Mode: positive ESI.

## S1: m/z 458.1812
- major: 119.086 [C9H11+],149.023 [C8H5O3+],203.070 [C12H11O3+],387.107 [C20H19O8+ loss of C4H9N],388.109,441.155 [C24H25O8+ loss of NH3]
- minor: 55.055 [C4H7+],135.080 [C9H11O+],150.027,221.081 [C12H13O4+],269.046 [C15H9O5+ loss of C9H19NO3],297.039 [C16H9O6+ loss of C8H19NO2],389.114,390.386,415.210,442.157
Annotation: Likely formula C24H24O8 ([M+NH4]+, ion C24H28NO8+). RT 32.7 min.
Possible structures for C24H24O8 [M+NH4]+ (probability): pharacine, O=C1OCCCCOC(=O)c2ccc(cc2)C(=O)OCCCCOC(=O)c2ccc1cc2: 50%; O=C1OCCCCOC(=O)c2ccccc2C(=O)OCCCCOC(=O)c2ccccc21: 7%; something else: 43%

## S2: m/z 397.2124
- major: 174.091 [C11H12NO+],395.197,397.212 [C23H29N2O4+ precursor]
- minor: 89.060,108.081 [C7H10N+],110.096 [C7H12N+],129.055 [C6H9O3+],200.109,226.143 [C12H20NO3+ loss of C11H9NO],227.118 [C14H15N2O+ loss of C9H14O3],238.144 [C13H20NO3+ loss of C10H9NO],251.118 [C16H15N2O+ loss of C7H14O3],253.135 [C16H17N2O+ loss of C7H12O3],279.150 [C18H19N2O+ loss of C5H10O3],281.165 [C18H21N2O+ loss of C5H8O3],298.121 [C18H18O4+•],367.201 [C22H27N2O3+ loss of CH2O],379.307,380.172,381.179 [C22H25N2O4+ loss of CH4],382.185,395.699
Annotation: Likely formula C23H28N2O4 ([M+H]+, ion C23H29N2O4+). RT 32.7 min.
Possible structures (probability): Paynantheine, C=CC1CN2CCc3c([nH]c4cccc(OC)c34)C2CC1C(=COC)C(=O)OC as [M+H]+: 8%; 7-Hydroxymitragynine, CCC1CN2CCC3(O)C(=Nc4cccc(OC)c43)C2CC1C(=COC)C(=O)OC as [M+H-H2O]+: 8%; something else: 84%

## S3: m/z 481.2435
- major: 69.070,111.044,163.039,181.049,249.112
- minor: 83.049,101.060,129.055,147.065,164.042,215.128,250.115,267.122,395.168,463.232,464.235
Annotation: Precursor loses H2O to 463.232. Fragments with one fitting formula: 83.049 C5H7O+, 69.070 C5H9+. No confident formula. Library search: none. RT 32.5 min.

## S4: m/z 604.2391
- major: 69.070 [C5H9+],111.044 [C6H7O2+],129.055 [C6H9O3+],163.039 [C9H7O3+],173.081 [C8H13O4+],193.049 [C10H9O4+],207.065 [C11H11O4+],215.128 [C11H19O4+],229.143 [C12H21O4+],441.155 [C24H25O8+ loss of C6H13NO4],442.157,443.263
- minor: 101.060 [C5H9O2+],115.075 [C6H11O2+],143.070 [C7H11O3+],149.023 [C8H5O3+],161.081 [C7H13O4+],249.111 [C14H17O4+],415.137 [C22H23O8+ loss of C8H15NO4],429.249,461.273,589.316
Annotation: Ion formula probably C30H38NO12+. RT 33.0 min.

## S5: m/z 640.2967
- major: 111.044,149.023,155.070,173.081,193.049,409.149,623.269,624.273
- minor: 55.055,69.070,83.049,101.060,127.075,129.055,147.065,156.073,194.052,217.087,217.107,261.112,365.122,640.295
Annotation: Precursor loses NH3 to 623.269. Formula candidates: C31H46NO13+, score 0.81. The first would be C31H42O13 as [M+NH4]+. Under C31H46NO13+: fragments: 623.269 C31H43O13+, 409.149 C20H25O9+, 365.122 C18H21O8+, 261.112 C15H17O4+, 217.107 C10H17O5+, 217.087 C13H13O3+, 193.049 C10H9O4+, 173.081 C8H13O4+, 155.070 C8H11O3+, 149.023 C8H5O3+, 147.065 C6H11O4+, 129.055 C6H9O3+, 127.075 C7H11O2+, 111.044 C6H7O2+, 101.060 C5H9O2+, 83.049 C5H7O+, 69.070 C5H9+, 55.055 C4H7+. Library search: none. RT 32.7 min.

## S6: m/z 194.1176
- major: 89.060,135.044 [C8H7O2+ loss of C3H9N],194.117 [C11H16NO2+ precursor]
- minor: 58.066 [C3H8N+ loss of C8H8O2],71.952,107.049 [C7H7O+ loss of C4H9NO],107.070,112.979,128.019,130.016,130.989,133.086,136.047,148.999
Annotation: Ion formula probably C11H16NO2+. The call may need more than this one scan. RT 32.5 min.

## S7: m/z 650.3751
- major: 69.070 [C5H9+],101.060 [C5H9O2+],111.044 [C6H7O2+],129.055 [C6H9O3+],155.070 [C8H11O3+],163.039 [C9H7O3+],173.081 [C8H13O4+],187.096 [C9H15O4+],215.128 [C11H19O4+],229.143 [C12H21O4+],259.154 [C13H23O5+],401.218 [C20H33O8+]
- minor: 83.049 [C5H7O+],149.023 [C8H5O3+],193.050 [C10H9O4+],387.201 [C19H31O8+],402.221,429.247 [C22H37O8+],441.156,473.275 [C24H41O9+ loss of C7H15NO4],503.189,615.337 [C31H51O12+ loss of H2O + NH3]
Annotation: Ion formula probably C31H56NO13+. RT 33.0 min.

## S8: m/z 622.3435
- major: 111.044 [C6H7O2+],115.075 [C6H11O2+],129.055 [C6H9O3+],143.070 [C7H11O3+],155.070 [C8H11O3+],161.081 [C7H13O4+],187.096 [C9H15O4+],229.143 [C12H21O4+]
- minor: 55.055 [C4H7+],69.070 [C5H9+],73.065 [C4H9O+],83.049 [C5H7O+],97.065 [C6H9O+],112.047,207.065 [C11H11O4+],217.107 [C10H17O5+],230.147,401.215 [C20H33O8+],402.219,445.243 [C22H37O9+ loss of C7H15NO4],573.290 [C28H45O12+ loss of CH7NO],622.342 [C29H52NO13+ precursor]
Annotation: Ion formula probably C29H52NO13+. RT 32.6 min.

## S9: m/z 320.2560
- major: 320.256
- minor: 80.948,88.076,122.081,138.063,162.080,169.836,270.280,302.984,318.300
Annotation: Fragments with one fitting formula: 122.081 C4H12NO3+, 88.076 C4H10NO+. No confident formula. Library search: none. RT 32.7 min.

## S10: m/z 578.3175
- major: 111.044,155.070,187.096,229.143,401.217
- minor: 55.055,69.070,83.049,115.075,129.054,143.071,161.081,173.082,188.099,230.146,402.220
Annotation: Fragments with one fitting formula: 143.071 C7H11O3+, 69.070 C5H9+. No confident formula. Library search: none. RT 32.7 min.

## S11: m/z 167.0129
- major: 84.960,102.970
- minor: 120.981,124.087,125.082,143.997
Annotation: Likely inorganic or metal-containing ion. RT 32.8 min.

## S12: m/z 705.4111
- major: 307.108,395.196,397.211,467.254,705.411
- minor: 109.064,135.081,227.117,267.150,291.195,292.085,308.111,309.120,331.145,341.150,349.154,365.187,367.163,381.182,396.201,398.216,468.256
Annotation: No confident formula. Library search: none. RT 32.6 min.

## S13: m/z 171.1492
- major: 72.045 [C3H6NO+ loss of C6H13N],89.071 [C3H9N2O+ loss of C6H10],171.149 [C9H19N2O+ precursor]
- minor: 55.055 [C4H7+ loss of C5H12N2O],83.086 [C6H11+ loss of C3H8N2O],88.076 [C4H10NO+ loss of C5H9N]
Annotation: Likely formula C9H18N2O ([M+H]+, ion C9H19N2O+). RT 32.5 min.
Possible structures for C9H18N2O [M+H]+ (probability): 3-Cyclohexyl-1,1-dimethylurea, CN(C)C(=O)NC1CCCCC1: 14%; something else: 86%

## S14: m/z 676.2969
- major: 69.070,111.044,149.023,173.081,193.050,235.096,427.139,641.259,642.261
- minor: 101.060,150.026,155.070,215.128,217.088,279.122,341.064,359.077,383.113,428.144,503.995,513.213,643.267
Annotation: Precursor loses H2O + NH3 to 641.259. Fragments with one fitting formula: 69.070 C5H9+. No confident formula. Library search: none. RT 32.9 min.

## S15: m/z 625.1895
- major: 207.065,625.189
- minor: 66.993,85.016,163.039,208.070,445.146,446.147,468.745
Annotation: Formula candidates: C27H33N2O15+, score 0.14. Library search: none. RT 32.8 min.

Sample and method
Species: Mitragyna speciosa
MS platform: Q Exactive Plus
Method: positive mode, Q Exactive Plus
Material: leaf
Strain: red vein
Study: Mitragyna speciosa alkaloid fraction from MeOH crude extract
Tags: Natural Product
